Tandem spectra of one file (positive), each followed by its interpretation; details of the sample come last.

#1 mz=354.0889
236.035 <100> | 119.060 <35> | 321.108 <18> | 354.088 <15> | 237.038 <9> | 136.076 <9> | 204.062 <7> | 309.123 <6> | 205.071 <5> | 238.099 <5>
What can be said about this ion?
[M+H]+ of C16H14F3N3OS, probably Cc1c(OCC(F)(F)F)ccnc1CSc1nc2ccccc2[nH]1. Class: Benzimidazoles. Observed at 312 s.
Peak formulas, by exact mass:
- 136.076 = C8H10NO+
- 238.099 = C14H12N3O+ loss of C2H3F3S
- 354.088 = precursor
Structure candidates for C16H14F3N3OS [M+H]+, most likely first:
- Cc1c(OCC(F)(F)F)ccnc1CSc1nc2ccccc2[nH]1 (0.81)
- none of these (0.19)

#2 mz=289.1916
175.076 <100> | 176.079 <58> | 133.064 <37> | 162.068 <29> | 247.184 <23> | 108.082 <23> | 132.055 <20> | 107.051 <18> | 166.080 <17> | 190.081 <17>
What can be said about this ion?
Tentative composition C17H25N2O2+. Much of the strong signal is not assigned to this ion. Observed at 344 s.

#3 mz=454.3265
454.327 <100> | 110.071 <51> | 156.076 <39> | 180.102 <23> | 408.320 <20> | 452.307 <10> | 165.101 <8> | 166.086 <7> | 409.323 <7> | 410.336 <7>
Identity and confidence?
Precursor loses CO2 to 410.336, CH2O2 to 408.320. Ranked ion formulas (unconfirmed): C24H44N3O5+ 0.81. Top candidate: [M+H]+ of C24H43N3O5. Assuming C24H44N3O5+: main product ions: 410.336 C23H44N3O3+, 408.320 C23H42N3O3+, 166.086 C9H12NO2+, 165.101 C9H13N2O+, 156.076 C6H10N3O2+, 110.071 C5H8N3+. Observed at 369 s.

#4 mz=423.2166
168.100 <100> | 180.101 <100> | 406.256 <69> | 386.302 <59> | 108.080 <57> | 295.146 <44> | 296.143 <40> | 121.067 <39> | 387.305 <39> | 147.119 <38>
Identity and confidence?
Tentative composition C21H36NaO5S+. This ion alone may not settle the call. Much of the strong signal is not assigned to this ion. Observed at 376 s.

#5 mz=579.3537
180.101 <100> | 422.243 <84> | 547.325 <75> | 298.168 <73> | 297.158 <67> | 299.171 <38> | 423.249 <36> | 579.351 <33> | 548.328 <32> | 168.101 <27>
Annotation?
Tentative composition C33H47N4O5+. Observed at 351 s.
Peak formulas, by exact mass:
- 168.101 = C9H14NO2+
- 297.158 = C18H21N2O2+
- 299.171 = C13H23N4O4+
- 422.243 = C25H32N3O3+ loss of C8H15NO2
- 423.249 = C27H35O4+ loss of C6H12N4O
- 547.325 = C32H43N4O4+ loss of CH4O
- 579.351 = precursor

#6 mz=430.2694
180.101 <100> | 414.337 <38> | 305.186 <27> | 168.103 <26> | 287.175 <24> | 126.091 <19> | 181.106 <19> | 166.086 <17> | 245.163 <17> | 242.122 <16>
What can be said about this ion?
Not annotated. Observed at 359 s.

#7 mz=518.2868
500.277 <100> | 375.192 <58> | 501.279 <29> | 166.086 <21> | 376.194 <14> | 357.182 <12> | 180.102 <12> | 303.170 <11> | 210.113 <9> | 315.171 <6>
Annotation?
Precursor loses H2O to 500.277. Ranked ion formulas (unconfirmed): C27H40N3O7+ 0.36. Observed at 315 s.

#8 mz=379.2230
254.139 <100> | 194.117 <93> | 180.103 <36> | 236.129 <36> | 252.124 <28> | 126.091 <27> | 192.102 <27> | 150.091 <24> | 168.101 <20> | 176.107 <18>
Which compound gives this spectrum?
Ranked ion formulas (unconfirmed): C20H31N2O5+ 0.30. Observed at 334 s.

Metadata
Listed for the study as a whole: Homo sapiens, Rattus norvegicus
Acquired on: maXis
Preparation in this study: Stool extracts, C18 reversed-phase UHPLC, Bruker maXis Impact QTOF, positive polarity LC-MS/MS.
Material: stool
Method: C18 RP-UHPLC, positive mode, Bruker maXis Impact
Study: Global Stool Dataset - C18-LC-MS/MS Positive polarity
Tags: Stool
